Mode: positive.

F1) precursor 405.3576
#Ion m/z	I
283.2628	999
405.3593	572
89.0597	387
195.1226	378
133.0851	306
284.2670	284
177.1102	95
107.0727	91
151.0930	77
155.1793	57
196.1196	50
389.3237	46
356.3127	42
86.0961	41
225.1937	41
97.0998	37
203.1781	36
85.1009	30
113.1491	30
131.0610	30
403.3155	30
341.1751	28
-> Best ion formula, uncertain: C23H49O5+. A better scan would help confirm this. Observed at 463 s.

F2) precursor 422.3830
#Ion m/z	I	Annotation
405.3572	999	C23H49O5+ loss of NH3
195.1214	354	C8H19O5+
89.0600	347
406.3572	194
133.0860	148
85.1002	104	C6H13+
177.1091	46
406.4214	33
215.1838	29
247.8945	29
196.1415	26
105.0721	24
113.1364	23
151.0961	23
255.2670	23
111.1215	22
121.1016	21
409.0348	21
123.1179	20
147.1250	19
175.1276	19
277.2091	18
-> Likely formula C23H48O5 ([M+NH4]+, ion C23H52NO5+). (p = 0.88). Observed at 464 s.
Possible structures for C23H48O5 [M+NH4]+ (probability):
  2-[2-[2-(2-pentadecoxyethoxy)ethoxy]ethoxy]ethanol, CCCCCCCCCCCCCCCOCCOCCOCCOCCO: 44%
  none of these: 56%

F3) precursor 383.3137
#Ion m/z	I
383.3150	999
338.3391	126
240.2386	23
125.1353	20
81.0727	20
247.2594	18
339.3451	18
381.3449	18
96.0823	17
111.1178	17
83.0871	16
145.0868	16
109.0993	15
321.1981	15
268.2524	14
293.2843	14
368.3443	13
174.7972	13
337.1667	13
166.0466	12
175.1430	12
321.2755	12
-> Best ion formula, uncertain: C21H44NaO4+. This ion alone may not settle the call. Observed at 464 s.

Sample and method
Organism: Homo sapiens
Mass spectrometer: maXis impact HD
Study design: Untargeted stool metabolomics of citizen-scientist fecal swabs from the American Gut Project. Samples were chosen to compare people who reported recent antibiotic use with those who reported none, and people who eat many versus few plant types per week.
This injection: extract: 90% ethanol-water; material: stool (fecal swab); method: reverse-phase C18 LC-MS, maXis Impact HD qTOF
Project: American Gut Phase 1 - Metabolomics
